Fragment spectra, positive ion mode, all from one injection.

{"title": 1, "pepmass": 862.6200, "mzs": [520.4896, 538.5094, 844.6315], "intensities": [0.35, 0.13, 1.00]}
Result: Ion formula C46H88NO13+; adduct and structure open. This scan alone may not settle the call. Much of the strong signal is not assigned to this ion. Elutes at 18.4 min.

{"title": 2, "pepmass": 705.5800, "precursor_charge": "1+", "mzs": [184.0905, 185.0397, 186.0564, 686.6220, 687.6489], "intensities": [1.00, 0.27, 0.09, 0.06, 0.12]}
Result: Best ion formula, uncertain: C40H82O7P+. This scan alone may not settle the call. Much of the strong signal is not assigned to this ion. Elutes at 18.5 min.

{"title": 3, "pepmass": 806.5665, "precursor_charge": "1+", "mzs": [184.0961, 622.5291, 623.5244, 745.7093, 746.5493, 747.5126, 806.5712], "intensities": [1.00, 0.10, 0.04, 0.12, 0.95, 0.36, 0.05], "ann": ["C9H14NO3+", "C38H73NO3P+", "", "", "C44H77NO6P+ (loss of C2H4O2)", "", "precursor"]}
Result: Probably PC 38:6, C46H80NO8P, as [M+H]+. Elutes at 18.7 min.

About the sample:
Species: Homo sapiens
MS platform: LTQ Velos ETD
Sample: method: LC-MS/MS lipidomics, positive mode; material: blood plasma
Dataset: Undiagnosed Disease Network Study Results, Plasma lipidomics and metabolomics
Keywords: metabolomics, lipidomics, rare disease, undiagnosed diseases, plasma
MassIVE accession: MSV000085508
